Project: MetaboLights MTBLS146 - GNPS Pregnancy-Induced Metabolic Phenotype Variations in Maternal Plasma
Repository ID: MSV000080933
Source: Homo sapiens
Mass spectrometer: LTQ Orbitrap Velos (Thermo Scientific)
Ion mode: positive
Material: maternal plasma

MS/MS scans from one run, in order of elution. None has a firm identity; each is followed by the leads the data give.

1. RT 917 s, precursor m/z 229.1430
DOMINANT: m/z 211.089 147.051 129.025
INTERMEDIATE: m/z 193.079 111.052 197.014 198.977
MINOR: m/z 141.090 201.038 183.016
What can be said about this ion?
Ion formula probably C12H21O4+. This scan alone may not settle the call. Some main peaks are unassigned, so the spectrum may be mixed.

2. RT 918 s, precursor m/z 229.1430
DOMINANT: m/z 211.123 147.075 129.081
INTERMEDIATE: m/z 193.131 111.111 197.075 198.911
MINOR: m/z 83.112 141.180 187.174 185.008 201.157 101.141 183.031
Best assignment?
Ion formula probably C12H21O4+. This scan alone may not settle the call. Some main peaks are unassigned, so the spectrum may be mixed.

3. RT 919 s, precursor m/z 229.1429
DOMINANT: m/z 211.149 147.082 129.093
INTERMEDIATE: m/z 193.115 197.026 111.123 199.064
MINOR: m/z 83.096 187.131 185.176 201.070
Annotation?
Ion formula probably C12H21O4+. This scan alone may not settle the call. Some main peaks are unassigned, so the spectrum may be mixed.

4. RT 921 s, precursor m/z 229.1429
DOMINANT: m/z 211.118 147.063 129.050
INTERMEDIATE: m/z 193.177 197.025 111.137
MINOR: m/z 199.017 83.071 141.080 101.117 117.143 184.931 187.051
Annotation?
Ion formula C12H21O4+; adduct and structure open. This scan alone may not settle the call. Some main peaks are unassigned, so the spectrum may be mixed.

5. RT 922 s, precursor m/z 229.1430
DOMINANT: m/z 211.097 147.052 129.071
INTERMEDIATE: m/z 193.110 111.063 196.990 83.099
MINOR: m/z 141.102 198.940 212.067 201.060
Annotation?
Ion formula probably C12H21O4+. This scan alone may not settle the call. Some main peaks are unassigned, so the spectrum may be mixed.

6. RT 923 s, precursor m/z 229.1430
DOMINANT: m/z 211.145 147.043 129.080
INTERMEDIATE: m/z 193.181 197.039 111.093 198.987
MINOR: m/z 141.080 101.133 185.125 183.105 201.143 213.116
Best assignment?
Ion formula probably C12H21O4+. This scan alone may not settle the call. Some main peaks are unassigned, so the spectrum may be mixed.

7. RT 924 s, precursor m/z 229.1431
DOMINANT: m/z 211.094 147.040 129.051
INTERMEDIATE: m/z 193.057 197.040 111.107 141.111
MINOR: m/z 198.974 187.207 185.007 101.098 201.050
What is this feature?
Ion formula probably C12H21O4+. This scan alone may not settle the call. Some main peaks are unassigned, so the spectrum may be mixed.

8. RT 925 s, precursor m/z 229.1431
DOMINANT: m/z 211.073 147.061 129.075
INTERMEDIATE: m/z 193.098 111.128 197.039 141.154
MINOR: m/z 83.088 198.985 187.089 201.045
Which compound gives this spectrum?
Ion formula C12H21O4+; adduct and structure open. This scan alone may not settle the call. Some main peaks are unassigned, so the spectrum may be mixed.

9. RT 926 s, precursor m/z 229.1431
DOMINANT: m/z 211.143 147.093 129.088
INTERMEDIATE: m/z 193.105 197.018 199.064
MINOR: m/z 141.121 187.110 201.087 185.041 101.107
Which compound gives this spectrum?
Ion formula probably C12H21O4+. This scan alone may not settle the call. Some main peaks are unassigned, so the spectrum may be mixed.

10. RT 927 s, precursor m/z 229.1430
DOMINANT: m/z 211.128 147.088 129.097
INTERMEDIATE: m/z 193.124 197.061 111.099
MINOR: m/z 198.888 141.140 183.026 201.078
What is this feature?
Ion formula probably C12H21O4+. This scan alone may not settle the call. Some main peaks are unassigned, so the spectrum may be mixed.

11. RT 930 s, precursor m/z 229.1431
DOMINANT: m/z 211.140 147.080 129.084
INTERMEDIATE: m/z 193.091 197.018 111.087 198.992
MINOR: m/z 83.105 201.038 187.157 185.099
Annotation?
Ion C12H21O4+, likely [M+H]+ of C12H20O4; structure open. Some main peaks are unassigned, so the spectrum may be mixed.

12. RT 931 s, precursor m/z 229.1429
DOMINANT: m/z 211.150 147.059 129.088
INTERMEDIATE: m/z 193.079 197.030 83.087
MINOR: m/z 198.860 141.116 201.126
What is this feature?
Ion formula C12H21O4+; adduct and structure open. This scan alone may not settle the call. Some main peaks are unassigned, so the spectrum may be mixed.

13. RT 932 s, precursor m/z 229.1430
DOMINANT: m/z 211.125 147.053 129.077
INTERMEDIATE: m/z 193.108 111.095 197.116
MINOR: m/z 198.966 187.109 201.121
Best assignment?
Ion formula probably C12H21O4+. This scan alone may not settle the call. Some main peaks are unassigned, so the spectrum may be mixed.

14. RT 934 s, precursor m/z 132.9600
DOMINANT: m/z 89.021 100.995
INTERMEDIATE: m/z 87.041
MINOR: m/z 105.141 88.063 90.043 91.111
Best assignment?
Reads as inorganic or metal-containing ion. This scan alone may not settle the call.

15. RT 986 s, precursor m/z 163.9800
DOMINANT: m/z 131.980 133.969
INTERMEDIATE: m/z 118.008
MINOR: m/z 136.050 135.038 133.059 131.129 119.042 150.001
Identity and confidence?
Reads as inorganic or metal-containing ion. This scan alone may not settle the call.

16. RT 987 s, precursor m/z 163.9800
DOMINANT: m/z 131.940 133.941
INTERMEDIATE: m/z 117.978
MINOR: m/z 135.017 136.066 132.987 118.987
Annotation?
Reads as inorganic or metal-containing ion. This scan alone may not settle the call.
